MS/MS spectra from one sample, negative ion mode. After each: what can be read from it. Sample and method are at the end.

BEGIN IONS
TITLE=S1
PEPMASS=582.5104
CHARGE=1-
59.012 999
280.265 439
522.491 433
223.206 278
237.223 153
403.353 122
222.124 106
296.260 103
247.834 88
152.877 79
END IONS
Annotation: The ion is C35H68NO5-. This scan alone may not settle the call. tR 3.3 min. CE 32.5.

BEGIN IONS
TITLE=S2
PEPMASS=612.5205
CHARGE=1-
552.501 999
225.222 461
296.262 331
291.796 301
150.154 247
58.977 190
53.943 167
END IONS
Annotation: The ion is C36H70NO6-. tR 3.3 min. CE 32.5.

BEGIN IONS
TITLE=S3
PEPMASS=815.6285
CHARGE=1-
78.957 999
168.042 793 C4H11NO4P-
741.591 379 C42H82N2O6P- loss of C3H6O2
59.012 68
280.236 45
279.233 32
298.860 28
433.755 28
724.917 27
96.968 27
300.721 26
195.799 23
481.054 23
669.937 22
END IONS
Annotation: The ion is C45H88N2O8P-. Class: Sphingolipids. tR 3.3 min. CE 32.5.

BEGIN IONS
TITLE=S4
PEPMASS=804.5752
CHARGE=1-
78.957 999
168.042 846 C4H11NO4P-
281.249 691 C18H33O2-
255.233 486 C16H31O2-
730.594 274
282.252 203
267.233 200 C17H31O2-
59.012 151
88.078 101
169.979 97
147.816 93
683.783 93
279.231 84
158.200 72
85.038 71
114.988 70
END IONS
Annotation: The ion is C43H83NO10P-. Class: Glycerophospholipids. This scan alone may not settle the call. tR 3.3 min. CE 32.5.

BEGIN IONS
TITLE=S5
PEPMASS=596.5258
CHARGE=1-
59.012 999
280.265 635 C18H34NO-
536.505 436 C34H66NO3- loss of C2H4O2
237.222 384 C16H29O-
254.249 136 C16H32NO-
263.238 100 C18H31O-
255.233 94 C16H31O2-
296.259 89 C18H34NO2-
506.493 56 C33H64NO2- loss of C3H6O3
488.483 48 C33H62NO- loss of C3H8O4
504.480 35
266.249 34
268.265 21
END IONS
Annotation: The ion is C36H70NO5-. Class: Sphingolipids. tR 3.3 min. CE 32.5.

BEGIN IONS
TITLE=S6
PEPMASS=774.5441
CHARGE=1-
329.249 999 C22H33O2-
303.233 364
78.957 202
140.010 160 C2H7NO4P-
285.258 138 C21H33-
462.299 135
331.265 105
196.037 100 C5H11NO5P-
59.012 78
327.231 70 C22H31O2-
283.242 47 C21H31-
265.254 31
329.289 30
464.316 30
259.245 29
587.514 27
444.287 26
360.194 22
END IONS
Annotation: Tentatively the lipid PE O-40:7 (C45H78NO7P, [M-H]-). tR 3.3 min. CE 32.5.

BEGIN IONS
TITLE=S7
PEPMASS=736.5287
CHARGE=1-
303.233 999 C20H31O2-
78.957 96
450.298 95 C22H45NO6P-
259.243 89 C19H31-
140.011 72 C2H7NO4P-
59.012 53
196.037 51 C5H11NO5P-
432.288 44 C22H43NO5P-
253.253 42 C17H33O-
205.196 24
END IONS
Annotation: Best ion formula, uncertain: C42H75NO7P-. tR 3.3 min. CE 32.5.

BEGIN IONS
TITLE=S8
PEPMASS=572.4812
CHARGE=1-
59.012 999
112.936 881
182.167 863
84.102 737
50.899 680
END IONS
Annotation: The ion is C34H67ClNO3-. Another ion of the same compound would help confirm this. Some main peaks are unassigned, so the spectrum may be mixed. tR 3.3 min. CE 32.5.

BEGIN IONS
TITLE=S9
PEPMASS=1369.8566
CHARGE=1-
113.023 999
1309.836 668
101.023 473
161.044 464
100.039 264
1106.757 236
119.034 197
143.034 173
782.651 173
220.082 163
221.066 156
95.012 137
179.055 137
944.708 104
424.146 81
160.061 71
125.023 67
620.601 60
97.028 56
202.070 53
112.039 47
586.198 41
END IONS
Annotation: Best ion formula, uncertain: C68H125N2O25-. tR 3.3 min. CE 32.5.

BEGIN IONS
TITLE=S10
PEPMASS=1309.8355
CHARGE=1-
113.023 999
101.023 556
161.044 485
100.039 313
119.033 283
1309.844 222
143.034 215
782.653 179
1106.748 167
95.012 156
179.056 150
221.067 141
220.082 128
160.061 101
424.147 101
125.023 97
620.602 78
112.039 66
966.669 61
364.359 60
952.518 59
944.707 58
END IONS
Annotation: The ion is C66H121N2O23-. tR 3.3 min. CE 32.5.

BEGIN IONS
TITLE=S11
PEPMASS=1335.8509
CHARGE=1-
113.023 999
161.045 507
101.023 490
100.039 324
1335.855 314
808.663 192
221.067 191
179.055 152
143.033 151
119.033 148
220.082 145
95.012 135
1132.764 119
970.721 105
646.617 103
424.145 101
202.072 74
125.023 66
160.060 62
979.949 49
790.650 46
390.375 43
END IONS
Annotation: Best ion formula, uncertain: C68H123N2O23-. tR 3.3 min. CE 32.5.

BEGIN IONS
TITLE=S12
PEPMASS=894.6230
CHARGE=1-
367.358 999 C24H47O2-
329.249 799
283.263 556 C18H35O2-
152.995 554 C3H6O5P-
78.957 253
503.350 227 C27H52O6P-
168.042 176 C4H11NO4P-
303.234 174
483.849 104
512.109 100
293.808 98
323.951 98
376.875 97
83.037 75
END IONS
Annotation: Probably PE 44:5, C49H88NO8P, as [M+HCOO]-. tR 3.3 min. CE 32.5.

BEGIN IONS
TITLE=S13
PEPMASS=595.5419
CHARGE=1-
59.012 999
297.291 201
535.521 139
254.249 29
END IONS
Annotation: C36H71N2O4-; most likely C34H68N2O2 as [M+CH3COO]-. No structure assigned. Some main peaks are unassigned, so the spectrum may be mixed. tR 3.4 min. CE 32.5.

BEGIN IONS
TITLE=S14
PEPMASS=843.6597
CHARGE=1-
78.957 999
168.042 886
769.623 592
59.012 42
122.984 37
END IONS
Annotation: Best ion formula, uncertain: C47H92N2O8P-. tR 3.4 min. CE 32.5.

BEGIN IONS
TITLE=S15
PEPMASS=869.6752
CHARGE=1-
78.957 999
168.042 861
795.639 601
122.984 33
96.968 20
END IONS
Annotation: The ion is C49H94N2O8P-. tR 3.4 min. CE 32.5.

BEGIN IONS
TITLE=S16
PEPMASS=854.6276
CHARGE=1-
303.233 999 C20H31O2-
305.250 151
780.587 109
259.243 106 C19H31-
494.360 102 C25H53NO6P-
78.957 44
371.061 39
421.797 38
299.194 31
186.000 30
129.079 29
131.061 29
END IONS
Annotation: Probably PC O-38:4, C46H86NO7P, as [M+CH3COO]-. tR 3.4 min. CE 32.5.

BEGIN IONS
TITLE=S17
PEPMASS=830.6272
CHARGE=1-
279.233 999 C18H31O2-
281.249 507 C18H33O2-
59.012 219
78.957 203
168.042 105 C4H11NO4P-
307.265 63
756.578 61
391.955 49
280.712 43
176.870 39
76.030 34
END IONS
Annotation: Tentatively the lipid PC O-36:2 (C44H86NO7P, [M+CH3COO]-). tR 3.4 min. CE 32.5.

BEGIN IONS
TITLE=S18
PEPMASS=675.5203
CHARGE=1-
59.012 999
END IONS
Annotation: Best ion formula, uncertain: C41H71O7-. This scan alone may not settle the call. Some main peaks are unassigned, so the spectrum may be mixed. tR 3.4 min. CE 32.5.

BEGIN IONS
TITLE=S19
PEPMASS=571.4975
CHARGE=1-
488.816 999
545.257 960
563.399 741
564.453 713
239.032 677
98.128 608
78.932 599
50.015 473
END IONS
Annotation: The ion is C34H68ClN2O2-. Another ion of the same compound would help confirm this. Some main peaks are unassigned, so the spectrum may be mixed. tR 3.4 min. CE 32.5.

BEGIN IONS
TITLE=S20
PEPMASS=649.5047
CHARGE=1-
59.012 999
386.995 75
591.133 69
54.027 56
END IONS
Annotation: Best ion formula, uncertain: C39H69O7-. Some main peaks are unassigned, so the spectrum may be mixed. tR 3.4 min. CE 32.5.

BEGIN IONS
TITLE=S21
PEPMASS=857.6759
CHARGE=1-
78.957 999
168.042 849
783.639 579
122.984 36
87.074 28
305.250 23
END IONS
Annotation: The ion is C48H94N2O8P-. tR 3.4 min. CE 32.5.

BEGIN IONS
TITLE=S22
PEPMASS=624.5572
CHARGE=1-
59.012 999
308.296 634 C20H38NO-
564.536 503 C36H70NO3- loss of C2H4O2
237.222 202 C16H29O-
265.254 190 C18H33O-
282.280 136 C18H36NO-
263.238 130 C18H31O-
283.264 84 C18H35O2-
324.291 81 C20H38NO2-
534.527 58
336.327 53
516.516 49
266.248 47 C17H32NO-
532.512 34
END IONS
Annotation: The ion is C38H74NO5-. Class: Sphingolipids. tR 3.4 min. CE 32.5.

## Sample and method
Species: Homo sapiens
Instrument: Thermo Q Exactive Orbitrap
Study design: Untargeted lipidomics of whole blood from patients with maple syrup urine disease (MSUD), MSUD patients after liver transplantation, and healthy controls. The study asks how blood lipid profiles differ between these groups.
Extract: methanol
Material: whole blood
Method: reversed-phase C18, negative mode
Clinical group: healthy control
Run details: chromatography: Reversed phase; Phenomenex Kinetex C18 (30 x 2.1mm,1.7um)
Study: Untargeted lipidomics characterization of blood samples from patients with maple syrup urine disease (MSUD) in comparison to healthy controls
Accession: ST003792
